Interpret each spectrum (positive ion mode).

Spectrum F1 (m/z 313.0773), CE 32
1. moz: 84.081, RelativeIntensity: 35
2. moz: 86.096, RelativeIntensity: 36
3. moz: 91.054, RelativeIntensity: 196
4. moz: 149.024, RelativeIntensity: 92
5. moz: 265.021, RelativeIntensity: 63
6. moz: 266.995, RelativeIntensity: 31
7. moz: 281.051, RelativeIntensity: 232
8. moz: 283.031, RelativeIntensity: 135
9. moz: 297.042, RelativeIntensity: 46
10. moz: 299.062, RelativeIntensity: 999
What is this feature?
Low-mass fragments fit 91.054 C7H7+. Commonly read as 91.054 (benzyl or tropylium), though other structures fit. No formula scored well. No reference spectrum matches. The spectrum may be mixed. Elutes at 322 s.

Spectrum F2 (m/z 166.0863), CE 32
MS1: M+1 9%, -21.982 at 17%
1. moz: 84.960, RelativeIntensity: 93
2. moz: 91.939, RelativeIntensity: 35
3. moz: 104.948, RelativeIntensity: 126
4. moz: 104.963, RelativeIntensity: 58
5. moz: 105.965, RelativeIntensity: 71
6. moz: 106.964, RelativeIntensity: 154
7. moz: 120.081, RelativeIntensity: 999, id: C8H10N+ loss of CH2O2
8. moz: 131.049, RelativeIntensity: 35
9. moz: 138.055, RelativeIntensity: 49, id: C7H8NO2+ loss of C2H4
10. moz: 166.087, RelativeIntensity: 65, id: C9H12NO2+ (precursor)
What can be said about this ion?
The ion is C9H12NO2+. Confidence 1.00. Elutes at 316 s.
Structure candidates, most likely first: Cinnamic acid, O=C(O)C=Cc1ccccc1 as [M+NH4]+, p=26%; Phenylalanine, NC(Cc1ccccc1)C(=O)O as [M+H]+, p=13%; other, p=61%

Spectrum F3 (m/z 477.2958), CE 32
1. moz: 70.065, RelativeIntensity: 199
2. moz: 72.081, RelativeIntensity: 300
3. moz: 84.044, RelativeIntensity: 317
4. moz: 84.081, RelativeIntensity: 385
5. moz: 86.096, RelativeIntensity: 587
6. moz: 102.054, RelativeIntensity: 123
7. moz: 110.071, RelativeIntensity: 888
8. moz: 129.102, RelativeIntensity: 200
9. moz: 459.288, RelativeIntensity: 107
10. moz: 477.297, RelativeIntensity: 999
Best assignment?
Low-mass fragments fit 129.102 C6H13N2O+, 110.071 C5H8N3+, 86.096 C5H12N+, 84.081 C5H10N+, 84.044 C4H6NO+, 72.081 C4H10N+, 70.065 C4H8N+. Commonly read as 110.071 (histidine immonium), 86.096 (leucine or isoleucine immonium), 84.081 (lysine or pipecolate immonium), though other structures fit. No formula scored well. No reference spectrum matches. The spectrum may be mixed. Elutes at 308 s.

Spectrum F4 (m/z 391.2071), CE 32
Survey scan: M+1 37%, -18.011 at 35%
1. moz: 70.065, RelativeIntensity: 410, id: C4H8N+
2. moz: 84.081, RelativeIntensity: 228, id: C5H10N+
3. moz: 110.071, RelativeIntensity: 320
4. moz: 129.103, RelativeIntensity: 215, id: C6H13N2O+
5. moz: 149.023, RelativeIntensity: 999, id: C8H5O3+
6. moz: 212.130, RelativeIntensity: 213, id: C14H16N2+•
7. moz: 230.140, RelativeIntensity: 411, id: C11H20NO4+
8. moz: 255.168, RelativeIntensity: 334
9. moz: 307.166, RelativeIntensity: 493, id: C16H23N2O4+ loss of CH8O4
10. moz: 355.187, RelativeIntensity: 468, id: C17H27N2O6+ loss of 2 H2O
Identity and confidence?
Ion C17H31N2O8+, likely [M+H]+ of C17H30N2O8; structure open. This scan alone may not settle the call. Confidence 0.92. Elutes at 303 s.
Structure candidates for C17H30N2O8 [M+H]+, most likely first: CC(C)CC(NCC(=O)C(O)C(O)C(O)CO)C(=O)N1CCCC1C(=O)O (in silico), p=13%; other, p=87%

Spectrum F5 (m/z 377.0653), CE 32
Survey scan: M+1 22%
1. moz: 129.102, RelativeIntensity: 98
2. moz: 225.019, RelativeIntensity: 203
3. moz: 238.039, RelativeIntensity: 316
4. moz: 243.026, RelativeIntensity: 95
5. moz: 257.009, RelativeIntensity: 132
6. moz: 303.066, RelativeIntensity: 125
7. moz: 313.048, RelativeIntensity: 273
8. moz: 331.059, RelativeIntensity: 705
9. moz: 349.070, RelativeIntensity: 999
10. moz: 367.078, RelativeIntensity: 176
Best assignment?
Mass differences fit CO to 349.070, CH2O2 to 331.059, CH2O2 + H2O to 313.048, C2H2O3 to 303.066. Low-mass fragments fit 129.102 C6H13N2O+. No formula scored well. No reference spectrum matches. Elutes at 300 s.

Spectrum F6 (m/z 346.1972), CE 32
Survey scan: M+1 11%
1. moz: 55.055, RelativeIntensity: 27
2. moz: 72.081, RelativeIntensity: 687, id: C4H10N+
3. moz: 84.044, RelativeIntensity: 39
4. moz: 102.055, RelativeIntensity: 135, id: C4H8NO2+
5. moz: 118.086, RelativeIntensity: 101, id: C5H12NO2+
6. moz: 183.113, RelativeIntensity: 207, id: C9H15N2O2+
7. moz: 201.123, RelativeIntensity: 700, id: C9H17N2O3+
8. moz: 229.118, RelativeIntensity: 999, id: C10H17N2O4+
9. moz: 247.129, RelativeIntensity: 84, id: C10H19N2O5+ loss of C5H9NO
10. moz: 346.200, RelativeIntensity: 48, id: C15H28N3O6+ (precursor)
Best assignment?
Ion C15H28N3O6+, likely [M+H]+ of C15H27N3O6; structure open. Confidence 1.00. Elutes at 323 s.
Structure candidates for C15H27N3O6 [M+H]+, most likely first: Val-Glu-Val, CC(C)C(N)C(=O)NC(CCC(=O)O)C(=O)NC(C(=O)O)C(C)C, p=28%; Glu-Val-Val, CC(C)C(NC(=O)C(NC(=O)C(N)CCC(=O)O)C(C)C)C(=O)O, p=10%; other, p=62%

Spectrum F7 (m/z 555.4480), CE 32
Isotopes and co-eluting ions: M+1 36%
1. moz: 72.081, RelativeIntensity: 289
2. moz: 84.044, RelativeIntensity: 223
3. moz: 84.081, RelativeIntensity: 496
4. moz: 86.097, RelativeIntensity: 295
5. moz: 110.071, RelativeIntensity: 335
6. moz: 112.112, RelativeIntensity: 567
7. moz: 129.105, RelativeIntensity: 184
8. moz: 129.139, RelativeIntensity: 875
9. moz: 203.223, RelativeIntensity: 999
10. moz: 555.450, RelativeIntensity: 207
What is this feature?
Low-mass fragments fit 129.139 C7H17N2+, 112.112 C7H14N+, 110.071 C5H8N3+, 86.097 C5H12N+, 84.081 C5H10N+, 84.044 C4H6NO+, 72.081 C4H10N+. Commonly read as 110.071 (histidine immonium), 86.097 (leucine or isoleucine immonium), 84.081 (lysine or pipecolate immonium), though other structures fit. Candidate ion formulas, none certain: C30H59N4O5+ (score 0.45, explains 89%). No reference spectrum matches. Elutes at 321 s.

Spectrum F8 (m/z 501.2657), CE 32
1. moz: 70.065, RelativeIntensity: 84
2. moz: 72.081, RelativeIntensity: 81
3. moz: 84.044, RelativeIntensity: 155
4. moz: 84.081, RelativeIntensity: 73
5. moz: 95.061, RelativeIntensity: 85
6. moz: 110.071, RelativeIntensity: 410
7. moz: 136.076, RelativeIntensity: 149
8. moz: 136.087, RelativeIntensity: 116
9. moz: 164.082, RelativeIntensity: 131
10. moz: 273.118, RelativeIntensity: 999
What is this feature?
Low-mass fragments fit 136.087 C7H10N3+, 136.076 C8H10NO+, 110.071 C5H8N3+, 95.061 C5H7N2+, 84.081 C5H10N+, 84.044 C4H6NO+, 72.081 C4H10N+, 70.065 C4H8N+. Commonly read as 110.071 (histidine immonium), 84.044 (glutamate or glutamine fragment), though other structures fit. No formula scored well. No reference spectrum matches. The spectrum may be mixed. Elutes at 302 s.

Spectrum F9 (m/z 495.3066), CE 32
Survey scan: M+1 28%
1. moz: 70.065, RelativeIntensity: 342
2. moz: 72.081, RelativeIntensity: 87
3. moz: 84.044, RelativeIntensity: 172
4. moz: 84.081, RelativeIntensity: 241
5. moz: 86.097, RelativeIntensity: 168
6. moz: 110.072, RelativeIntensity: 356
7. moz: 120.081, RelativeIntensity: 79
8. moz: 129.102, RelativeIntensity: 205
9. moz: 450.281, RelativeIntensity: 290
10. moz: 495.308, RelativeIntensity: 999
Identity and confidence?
Low-mass fragments fit 129.102 C6H13N2O+, 120.081 C8H10N+, 110.072 C5H8N3+, 86.097 C5H12N+, 84.081 C5H10N+, 84.044 C4H6NO+, 72.081 C4H10N+, 70.065 C4H8N+. Commonly read as 120.081 (phenylalanine immonium), 110.072 (histidine immonium), 86.097 (leucine or isoleucine immonium), though other structures fit. No formula scored well. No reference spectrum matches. Elutes at 319 s.

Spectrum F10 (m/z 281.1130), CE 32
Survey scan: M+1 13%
1. moz: 70.029, RelativeIntensity: 226, id: C3H4NO+
2. moz: 74.024, RelativeIntensity: 82, id: C2H4NO2+
3. moz: 120.081, RelativeIntensity: 999, id: C8H10N+
4. moz: 131.049, RelativeIntensity: 27
5. moz: 149.060, RelativeIntensity: 30
6. moz: 166.086, RelativeIntensity: 487, id: C9H12NO2+
7. moz: 189.102, RelativeIntensity: 43, id: C11H13N2O+ loss of C2H4O4
8. moz: 218.081, RelativeIntensity: 31
9. moz: 235.108, RelativeIntensity: 537, id: C12H15N2O3+ loss of CH2O2
10. moz: 281.113, RelativeIntensity: 228, id: C13H17N2O5+ (precursor)
What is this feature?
[M+H]+ of C13H16N2O5; best candidate, uncertain: beta-aspartyl-phenylalanine, NC(CC(=O)NC(Cc1ccccc1)C(=O)O)C(=O)O. Confidence 0.62. Elutes at 303 s.
Structure candidates for C13H16N2O5 [M+H]+, most likely first: beta-aspartyl-phenylalanine, NC(CC(=O)NC(Cc1ccccc1)C(=O)O)C(=O)O, p=62%; Asp-Phe, NC(CC(=O)O)C(=O)NC(Cc1ccccc1)C(=O)O, p=5%; other, p=33%

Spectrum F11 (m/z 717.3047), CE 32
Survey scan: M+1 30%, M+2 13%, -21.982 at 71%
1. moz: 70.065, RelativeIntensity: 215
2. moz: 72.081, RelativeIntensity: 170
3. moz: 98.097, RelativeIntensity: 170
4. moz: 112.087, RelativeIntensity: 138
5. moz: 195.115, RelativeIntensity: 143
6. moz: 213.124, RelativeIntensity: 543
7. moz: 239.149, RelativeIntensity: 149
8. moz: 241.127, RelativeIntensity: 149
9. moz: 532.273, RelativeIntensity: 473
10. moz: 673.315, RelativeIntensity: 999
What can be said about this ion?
Mass differences fit CO2 to 673.315. Low-mass fragments fit 112.087 C5H10N3+, 98.097 C6H12N+, 72.081 C4H10N+, 70.065 C4H8N+. Commonly read as 70.065 (proline immonium), though other structures fit. No formula scored well. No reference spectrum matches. Elutes at 319 s.

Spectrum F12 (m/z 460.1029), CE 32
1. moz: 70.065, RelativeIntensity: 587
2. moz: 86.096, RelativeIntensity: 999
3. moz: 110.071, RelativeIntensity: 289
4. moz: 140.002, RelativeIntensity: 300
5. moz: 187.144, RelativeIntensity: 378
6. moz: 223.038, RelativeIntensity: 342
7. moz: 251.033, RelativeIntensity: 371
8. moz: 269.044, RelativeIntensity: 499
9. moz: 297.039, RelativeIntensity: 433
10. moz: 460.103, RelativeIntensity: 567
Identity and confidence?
Low-mass fragments fit 110.071 C5H8N3+, 86.096 C5H12N+, 70.065 C4H8N+. Commonly read as 110.071 (histidine immonium), 86.096 (leucine or isoleucine immonium), 70.065 (proline immonium), though other structures fit. Candidate ion formulas, none certain: C17H22N3O10S+ (score 0.28, explains 92%). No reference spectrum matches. The spectrum may be mixed. Elutes at 319 s.

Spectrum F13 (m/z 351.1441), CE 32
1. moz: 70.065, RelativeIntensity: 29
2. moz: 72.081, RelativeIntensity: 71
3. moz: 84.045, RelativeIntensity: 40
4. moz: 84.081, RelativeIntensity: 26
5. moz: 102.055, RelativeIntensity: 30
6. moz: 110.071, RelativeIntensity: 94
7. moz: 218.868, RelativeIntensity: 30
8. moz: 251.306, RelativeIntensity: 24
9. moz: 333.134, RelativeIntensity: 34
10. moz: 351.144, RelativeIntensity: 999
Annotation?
Mass differences fit H2O to 333.134. Low-mass fragments fit 110.071 C5H8N3+, 102.055 C4H8NO2+, 84.081 C5H10N+, 84.045 C4H6NO+, 72.081 C4H10N+, 70.065 C4H8N+. Commonly read as 110.071 (histidine immonium), 84.081 (lysine or pipecolate immonium), 84.045 (glutamate or glutamine fragment), though other structures fit. Candidate ion formulas, none certain: C19H19N4O3+ (score 0.11, explains 78%). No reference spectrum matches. Elutes at 303 s.

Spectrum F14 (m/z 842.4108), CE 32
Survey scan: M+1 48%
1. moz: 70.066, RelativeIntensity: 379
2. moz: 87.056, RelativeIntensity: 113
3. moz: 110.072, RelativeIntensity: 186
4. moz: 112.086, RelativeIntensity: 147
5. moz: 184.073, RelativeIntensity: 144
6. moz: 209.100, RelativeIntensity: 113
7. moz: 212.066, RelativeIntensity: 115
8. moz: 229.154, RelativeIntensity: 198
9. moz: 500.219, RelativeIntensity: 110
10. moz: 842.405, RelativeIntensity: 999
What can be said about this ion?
Low-mass fragments fit 87.056 C3H7N2O+, 70.066 C4H8N+. Commonly read as 70.066 (proline immonium), though other structures fit. No formula scored well. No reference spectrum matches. Elutes at 307 s.

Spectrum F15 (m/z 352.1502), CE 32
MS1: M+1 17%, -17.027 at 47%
1. moz: 72.081, RelativeIntensity: 440, id: C4H10N+
2. moz: 84.044, RelativeIntensity: 253, id: C4H6NO+
3. moz: 84.081, RelativeIntensity: 296, id: C5H10N+
4. moz: 86.096, RelativeIntensity: 185, id: C5H12N+
5. moz: 110.071, RelativeIntensity: 230, id: C5H8N3+
6. moz: 120.081, RelativeIntensity: 999, id: C8H10N+
7. moz: 129.102, RelativeIntensity: 314, id: C6H13N2O+
8. moz: 197.129, RelativeIntensity: 146, id: C10H17N2O2+
9. moz: 223.107, RelativeIntensity: 295, id: C11H15N2O3+
10. moz: 261.156, RelativeIntensity: 125
Best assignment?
Ion C16H22N3O6+, likely [M+H]+ of C16H21N3O6; structure open. This scan alone may not settle the call. Confidence 0.93. Elutes at 311 s.
Structure candidates for C16H21N3O6 [M+H]+, most likely first: NC(CCC(=O)NC(Cc1ccccc1)C(=O)NCC(=O)O)C(=O)O (in silico), p=18%; Glu-Phe-Gly, NC(CCC(=O)O)C(=O)NC(Cc1ccccc1)C(=O)NCC(=O)O, p=4%; Gly-Phe-Glu, NCC(=O)NC(Cc1ccccc1)C(=O)NC(CCC(=O)O)C(=O)O, p=3%; other, p=75%

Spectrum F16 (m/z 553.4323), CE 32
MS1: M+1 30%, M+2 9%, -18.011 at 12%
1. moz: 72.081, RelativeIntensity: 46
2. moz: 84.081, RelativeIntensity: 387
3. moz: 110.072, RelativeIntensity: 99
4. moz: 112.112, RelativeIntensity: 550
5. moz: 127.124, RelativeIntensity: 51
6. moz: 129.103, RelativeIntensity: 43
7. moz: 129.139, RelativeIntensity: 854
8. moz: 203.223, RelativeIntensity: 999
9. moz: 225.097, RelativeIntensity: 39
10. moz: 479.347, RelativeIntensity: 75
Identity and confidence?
Low-mass fragments fit 129.139 C7H17N2+, 112.112 C7H14N+, 110.072 C5H8N3+, 84.081 C5H10N+. Commonly read as 84.081 (lysine or pipecolate immonium), though other structures fit. Candidate ion formulas, none certain: C30H57N4O5+ (score 0.30, explains 83%). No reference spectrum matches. Elutes at 299 s.

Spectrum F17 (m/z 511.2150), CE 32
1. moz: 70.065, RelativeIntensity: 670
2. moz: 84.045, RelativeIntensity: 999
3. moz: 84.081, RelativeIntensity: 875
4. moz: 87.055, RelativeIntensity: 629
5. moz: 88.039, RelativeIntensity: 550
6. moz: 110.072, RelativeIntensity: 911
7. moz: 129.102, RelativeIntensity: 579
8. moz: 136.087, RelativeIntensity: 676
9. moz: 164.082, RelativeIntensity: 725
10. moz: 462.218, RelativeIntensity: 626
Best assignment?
Low-mass fragments fit 136.087 C7H10N3+, 129.102 C6H13N2O+, 110.072 C5H8N3+, 88.039 C3H6NO2+, 87.055 C3H7N2O+, 84.081 C5H10N+, 84.045 C4H6NO+, 70.065 C4H8N+. Commonly read as 110.072 (histidine immonium), 84.081 (lysine or pipecolate immonium), 84.045 (glutamate or glutamine fragment), though other structures fit. No formula scored well. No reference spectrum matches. The spectrum may be mixed. Elutes at 310 s.

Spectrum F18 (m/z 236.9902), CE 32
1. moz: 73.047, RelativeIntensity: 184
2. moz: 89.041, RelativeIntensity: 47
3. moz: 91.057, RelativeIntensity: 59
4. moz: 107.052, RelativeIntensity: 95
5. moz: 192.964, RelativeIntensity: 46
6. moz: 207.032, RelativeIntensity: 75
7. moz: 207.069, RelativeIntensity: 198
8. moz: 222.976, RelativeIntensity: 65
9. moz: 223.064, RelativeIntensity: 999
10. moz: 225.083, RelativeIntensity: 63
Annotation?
Likely siloxane background ion. Confidence 0.95. The spectrum may be mixed. Elutes at 312 s.

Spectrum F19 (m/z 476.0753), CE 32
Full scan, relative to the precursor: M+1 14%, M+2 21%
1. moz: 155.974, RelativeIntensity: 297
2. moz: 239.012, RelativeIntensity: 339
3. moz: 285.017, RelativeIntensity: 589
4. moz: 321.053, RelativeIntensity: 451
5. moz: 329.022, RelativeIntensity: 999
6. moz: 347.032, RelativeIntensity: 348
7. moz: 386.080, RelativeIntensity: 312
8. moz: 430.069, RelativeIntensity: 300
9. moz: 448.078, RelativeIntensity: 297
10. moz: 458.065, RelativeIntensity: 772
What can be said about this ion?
Mass differences fit H2O to 458.065, CH2O2 to 430.069. Candidate ion formulas, none certain: C20H18N3O9S+ (score 0.43, explains 87%). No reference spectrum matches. Elutes at 320 s.

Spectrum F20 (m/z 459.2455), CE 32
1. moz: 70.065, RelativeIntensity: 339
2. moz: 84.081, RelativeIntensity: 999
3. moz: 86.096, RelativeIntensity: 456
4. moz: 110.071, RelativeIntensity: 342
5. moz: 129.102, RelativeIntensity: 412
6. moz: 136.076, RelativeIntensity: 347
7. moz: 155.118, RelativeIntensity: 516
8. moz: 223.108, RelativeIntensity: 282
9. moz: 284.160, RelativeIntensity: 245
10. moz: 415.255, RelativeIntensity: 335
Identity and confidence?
Mass differences fit CO2 to 415.255. Low-mass fragments fit 155.118 C8H15N2O+, 136.076 C8H10NO+, 129.102 C6H13N2O+, 110.071 C5H8N3+, 86.096 C5H12N+, 84.081 C5H10N+, 70.065 C4H8N+. Commonly read as 136.076 (tyrosine immonium), 110.071 (histidine immonium), 86.096 (leucine or isoleucine immonium), though other structures fit. Candidate ion formulas, none certain: C20H35N4O8+ (score 0.30, explains 100%). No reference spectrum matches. The spectrum may be mixed. Elutes at 299 s.

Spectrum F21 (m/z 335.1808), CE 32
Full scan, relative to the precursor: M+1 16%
1. moz: 86.096, RelativeIntensity: 321, id: C5H12N+
2. moz: 110.071, RelativeIntensity: 368
3. moz: 120.066, RelativeIntensity: 292, id: C4H10NO3+
4. moz: 132.102, RelativeIntensity: 999, id: C6H14NO2+
5. moz: 144.066, RelativeIntensity: 629, id: C6H10NO3+
6. moz: 160.094, RelativeIntensity: 443
7. moz: 172.121, RelativeIntensity: 399
8. moz: 186.077, RelativeIntensity: 382, id: C8H12NO4+
9. moz: 204.087, RelativeIntensity: 384, id: C8H14NO5+
10. moz: 275.160, RelativeIntensity: 280, id: C12H23N2O5+ loss of C2H4O2
Identity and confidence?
Ion formula probably C14H27N2O7+. Another ion of the same compound would help confirm this. Confidence 0.74. Elutes at 308 s.

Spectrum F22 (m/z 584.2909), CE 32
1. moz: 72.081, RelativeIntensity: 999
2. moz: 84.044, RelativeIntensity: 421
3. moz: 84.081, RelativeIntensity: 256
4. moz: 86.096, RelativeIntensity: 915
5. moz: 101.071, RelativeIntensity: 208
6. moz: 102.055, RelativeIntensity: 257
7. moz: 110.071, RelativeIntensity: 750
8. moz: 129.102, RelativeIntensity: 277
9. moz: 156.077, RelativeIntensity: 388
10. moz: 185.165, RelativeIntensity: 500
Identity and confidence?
Low-mass fragments fit 156.077 C6H10N3O2+, 129.102 C6H13N2O+, 110.071 C5H8N3+, 102.055 C4H8NO2+, 101.071 C4H9N2O+, 86.096 C5H12N+, 84.081 C5H10N+, 84.044 C4H6NO+, 72.081 C4H10N+. Commonly read as 110.071 (histidine immonium), 86.096 (leucine or isoleucine immonium), 84.081 (lysine or pipecolate immonium), though other structures fit. No formula scored well. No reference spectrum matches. The spectrum may be mixed. Elutes at 300 s.

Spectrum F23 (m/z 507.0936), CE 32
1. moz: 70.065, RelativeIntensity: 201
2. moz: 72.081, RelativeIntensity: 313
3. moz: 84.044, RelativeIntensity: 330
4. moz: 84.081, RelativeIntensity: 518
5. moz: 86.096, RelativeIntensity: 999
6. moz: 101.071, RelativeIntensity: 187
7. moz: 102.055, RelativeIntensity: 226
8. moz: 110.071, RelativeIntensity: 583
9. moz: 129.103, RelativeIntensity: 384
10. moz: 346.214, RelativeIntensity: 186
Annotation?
Low-mass fragments fit 129.103 C6H13N2O+, 110.071 C5H8N3+, 102.055 C4H8NO2+, 101.071 C4H9N2O+, 86.096 C5H12N+, 84.081 C5H10N+, 84.044 C4H6NO+, 72.081 C4H10N+, 70.065 C4H8N+. Commonly read as 110.071 (histidine immonium), 86.096 (leucine or isoleucine immonium), 84.081 (lysine or pipecolate immonium), though other structures fit. No formula scored well. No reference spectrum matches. Elutes at 321 s.

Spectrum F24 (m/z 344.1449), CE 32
1. moz: 72.081, RelativeIntensity: 446, id: C4H10N+
2. moz: 84.044, RelativeIntensity: 310, id: C4H6NO+
3. moz: 88.039, RelativeIntensity: 657, id: C3H6NO2+
4. moz: 98.096, RelativeIntensity: 247, id: C6H12N+
5. moz: 110.072, RelativeIntensity: 999, id: C5H8N3+
6. moz: 118.086, RelativeIntensity: 306, id: C5H12NO2+
7. moz: 130.066, RelativeIntensity: 887, id: C9H8N+
8. moz: 159.092, RelativeIntensity: 608, id: C10H11N2+
9. moz: 188.072, RelativeIntensity: 510
10. moz: 253.093, RelativeIntensity: 449
What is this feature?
Ion C14H22N3O7+, likely [M+H-H2O]+ of C14H23N3O8; structure open. This scan alone may not settle the call. Confidence 0.75. The spectrum may be mixed. Elutes at 310 s.
Structure candidates for C14H23N3O8 [M+H-H2O]+, most likely first: Asp-Leu-Asp, CC(C)CC(NC(=O)C(N)CC(=O)O)C(=O)NC(CC(=O)O)C(=O)O, p=14%; other, p=86%

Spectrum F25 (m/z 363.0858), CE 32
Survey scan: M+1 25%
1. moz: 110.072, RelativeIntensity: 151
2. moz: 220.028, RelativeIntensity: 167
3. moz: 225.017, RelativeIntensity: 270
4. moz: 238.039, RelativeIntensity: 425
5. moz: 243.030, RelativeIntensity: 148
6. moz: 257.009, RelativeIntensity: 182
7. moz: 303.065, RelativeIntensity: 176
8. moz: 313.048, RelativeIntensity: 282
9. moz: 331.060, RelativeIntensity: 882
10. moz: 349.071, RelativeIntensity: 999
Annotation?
Mass differences fit CH4O to 331.060, C2H4O2 to 303.065. No formula scored well. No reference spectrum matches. Elutes at 300 s.

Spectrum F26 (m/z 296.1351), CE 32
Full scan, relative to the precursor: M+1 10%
1. moz: 164.093, RelativeIntensity: 999, id: C7H10N5+
2. moz: 296.135, RelativeIntensity: 392, id: C12H18N5O4+ (precursor)
Annotation?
Ion formula probably C12H18N5O4+. Confidence 0.78. Elutes at 317 s.
Structure candidates for C12H17N5O4 [M+H]+, most likely first: N6,N6-Dimethyladenosine, CN(C)c1ncnc2c1ncn2C1OC(CO)C(O)C1O, p=16%; other, p=84%

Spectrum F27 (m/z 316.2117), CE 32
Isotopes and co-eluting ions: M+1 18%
1. moz: 62.060, RelativeIntensity: 47, id: C2H8NO+
2. moz: 81.070, RelativeIntensity: 70, id: C6H9+
3. moz: 84.081, RelativeIntensity: 111, id: C5H10N+
4. moz: 102.091, RelativeIntensity: 999, id: C5H12NO+
5. moz: 115.039, RelativeIntensity: 49, id: C5H7O3+
6. moz: 123.117, RelativeIntensity: 251, id: C9H15+
7. moz: 152.057, RelativeIntensity: 163
8. moz: 298.682, RelativeIntensity: 100
9. moz: 307.687, RelativeIntensity: 86
10. moz: 316.212, RelativeIntensity: 788, id: C16H30NO5+ (precursor)
Identity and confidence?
Ion C16H30NO5+, likely [M+H]+ of C16H29NO5; structure open. Confidence 0.88. Elutes at 320 s.
Structure candidates for C16H29NO5 [M+H]+, most likely first: COC(=O)CCC(=O)OCCN1C(C)(C)CC(O)CC1(C)C, p=11%; CC1(C)CC(OC(=O)CCCC(=O)O)CC(C)(C)N1CCO (in silico), p=3%; COC(=O)CCC(=O)OC1CC(C)(C)N(CCO)C(C)(C)C1 (in silico), p=3%; other, p=83%

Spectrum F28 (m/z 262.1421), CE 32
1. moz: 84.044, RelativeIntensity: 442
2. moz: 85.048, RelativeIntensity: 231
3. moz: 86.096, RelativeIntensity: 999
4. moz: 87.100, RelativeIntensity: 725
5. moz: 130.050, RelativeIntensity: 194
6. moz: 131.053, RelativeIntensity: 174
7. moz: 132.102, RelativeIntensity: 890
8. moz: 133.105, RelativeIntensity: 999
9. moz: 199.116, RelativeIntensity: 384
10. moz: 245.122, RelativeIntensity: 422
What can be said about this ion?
Low-mass fragments fit 132.102 C6H14NO2+, 130.050 C5H8NO3+, 86.096 C5H12N+, 84.044 C4H6NO+. Commonly read as 86.096 (leucine or isoleucine immonium), 84.044 (glutamate or glutamine fragment), though other structures fit. No formula scored well. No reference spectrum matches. The spectrum may be mixed. Elutes at 316 s.

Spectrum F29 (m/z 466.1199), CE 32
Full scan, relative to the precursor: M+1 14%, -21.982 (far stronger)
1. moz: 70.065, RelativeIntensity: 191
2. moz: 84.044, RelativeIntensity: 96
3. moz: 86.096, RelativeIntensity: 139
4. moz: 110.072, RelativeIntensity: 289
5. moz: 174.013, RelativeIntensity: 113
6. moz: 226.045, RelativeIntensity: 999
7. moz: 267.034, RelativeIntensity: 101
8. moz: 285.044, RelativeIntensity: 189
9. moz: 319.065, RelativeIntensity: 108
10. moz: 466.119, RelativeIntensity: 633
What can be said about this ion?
Low-mass fragments fit 110.072 C5H8N3+, 86.096 C5H12N+, 84.044 C4H6NO+, 70.065 C4H8N+. Commonly read as 110.072 (histidine immonium), 70.065 (proline immonium), though other structures fit. Candidate ion formulas, none certain: C25H21N3NaO3S+ (score 0.15, explains 90%). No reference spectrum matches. Elutes at 320 s.

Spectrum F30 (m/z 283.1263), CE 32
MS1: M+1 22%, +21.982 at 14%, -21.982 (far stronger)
1. moz: 152.032, RelativeIntensity: 554, id: C5H7NNaO3+
2. moz: 153.015, RelativeIntensity: 17
3. moz: 154.084, RelativeIntensity: 404, id: C6H13NNaO2+
4. moz: 170.042, RelativeIntensity: 90, id: C5H9NNaO4+
5. moz: 238.105, RelativeIntensity: 80, id: C10H17NNaO4+ loss of CH3NO
6. moz: 247.105, RelativeIntensity: 45
7. moz: 265.116, RelativeIntensity: 234, id: C11H18N2NaO4+ loss of H2O
8. moz: 266.102, RelativeIntensity: 47
9. moz: 268.982, RelativeIntensity: 14
10. moz: 283.126, RelativeIntensity: 999, id: C11H20N2NaO5+ (precursor)
What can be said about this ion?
[M+Na]+ of C11H20N2O5; a weak lead is gamma-Glutamylleucine, CC(C)CC(NC(=O)CCC(N)C(=O)O)C(=O)O or something close to it. Class: Carboxylic acids and derivatives. Confidence 0.54. Elutes at 314 s.
Structure candidates for C11H20N2O5 [M+Na]+, most likely first: gamma-Glutamylleucine, CC(C)CC(NC(=O)CCC(N)C(=O)O)C(=O)O, p=15%; gamma-Glu-Ile, CCC(C)C(NC(=O)CCC(N)C(=O)O)C(=O)O, p=5%; other, p=80%

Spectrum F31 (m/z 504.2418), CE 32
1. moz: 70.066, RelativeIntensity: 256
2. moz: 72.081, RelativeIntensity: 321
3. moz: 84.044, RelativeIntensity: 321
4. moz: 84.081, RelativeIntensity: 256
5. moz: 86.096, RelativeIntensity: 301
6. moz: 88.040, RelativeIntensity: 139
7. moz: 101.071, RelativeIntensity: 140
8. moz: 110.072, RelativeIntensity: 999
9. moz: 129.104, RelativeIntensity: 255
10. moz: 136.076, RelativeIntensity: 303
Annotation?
Low-mass fragments fit 136.076 C8H10NO+, 110.072 C5H8N3+, 101.071 C4H9N2O+, 86.096 C5H12N+, 84.081 C5H10N+, 84.044 C4H6NO+, 72.081 C4H10N+, 70.066 C4H8N+. Commonly read as 136.076 (tyrosine immonium), 110.072 (histidine immonium), 86.096 (leucine or isoleucine immonium), though other structures fit. No formula scored well. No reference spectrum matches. Elutes at 301 s.

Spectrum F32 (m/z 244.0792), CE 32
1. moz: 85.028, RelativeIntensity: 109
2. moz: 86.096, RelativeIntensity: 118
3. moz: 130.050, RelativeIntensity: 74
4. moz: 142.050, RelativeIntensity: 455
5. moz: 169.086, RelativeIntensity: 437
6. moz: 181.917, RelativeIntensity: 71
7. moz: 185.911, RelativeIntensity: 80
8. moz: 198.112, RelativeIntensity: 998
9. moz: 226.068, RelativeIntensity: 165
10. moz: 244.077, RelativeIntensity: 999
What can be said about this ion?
Low-mass fragments fit 130.050 C5H8NO3+, 86.096 C5H12N+, 85.028 C4H5O2+. No formula scored well. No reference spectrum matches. The spectrum may be mixed. Elutes at 319 s.

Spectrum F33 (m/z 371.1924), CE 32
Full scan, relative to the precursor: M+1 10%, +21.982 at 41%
1. moz: 84.044, RelativeIntensity: 208, id: C4H6NO+
2. moz: 86.097, RelativeIntensity: 117, id: C5H12N+
3. moz: 101.071, RelativeIntensity: 100, id: C4H9N2O+
4. moz: 102.055, RelativeIntensity: 62, id: C4H8NO2+
5. moz: 129.067, RelativeIntensity: 81
6. moz: 129.102, RelativeIntensity: 119, id: C6H13N2O+
7. moz: 130.050, RelativeIntensity: 640, id: C5H8NO3+
8. moz: 147.077, RelativeIntensity: 999, id: C5H11N2O3+
9. moz: 197.129, RelativeIntensity: 300, id: C10H17N2O2+
10. moz: 225.123, RelativeIntensity: 61, id: C11H17N2O3+
Best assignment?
Ion C16H27N4O6+, likely [M+H]+ of C16H26N4O6; structure open. Confidence 0.80. Elutes at 314 s.
Structure candidates for C16H26N4O6 [M+H]+, most likely first: CC(C)CC(NC(=O)C1CCC(=O)N1)C(=O)NC(CCC(N)=O)C(=O)O (in silico), p=7%; CCC(C)C(NC(=O)C1CCC(=O)N1)C(=O)NC(CCC(N)=O)C(=O)O (in silico), p=5%; other, p=88%

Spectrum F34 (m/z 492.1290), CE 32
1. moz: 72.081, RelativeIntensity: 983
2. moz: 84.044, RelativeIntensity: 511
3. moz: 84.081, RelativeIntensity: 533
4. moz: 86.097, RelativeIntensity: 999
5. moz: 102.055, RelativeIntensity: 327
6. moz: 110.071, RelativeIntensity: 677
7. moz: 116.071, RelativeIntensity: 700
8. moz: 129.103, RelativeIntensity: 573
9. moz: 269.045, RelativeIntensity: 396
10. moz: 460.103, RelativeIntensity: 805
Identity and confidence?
Mass differences fit CH4O to 460.103. Low-mass fragments fit 129.103 C6H13N2O+, 116.071 C5H10NO2+, 110.071 C5H8N3+, 102.055 C4H8NO2+, 86.097 C5H12N+, 84.081 C5H10N+, 84.044 C4H6NO+, 72.081 C4H10N+. Commonly read as 110.071 (histidine immonium), 86.097 (leucine or isoleucine immonium), 84.081 (lysine or pipecolate immonium), though other structures fit. No formula scored well. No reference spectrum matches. The spectrum may be mixed. Elutes at 320 s.

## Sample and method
Sample origin: Homo sapiens
Mass spectrometer: Thermo Q Exactive HF-X Orbitrap
Clinical group: normal semen quality
Material: seminal plasma
Birth outcome: Live birth
Sample: seminal quality: NSQ
Title: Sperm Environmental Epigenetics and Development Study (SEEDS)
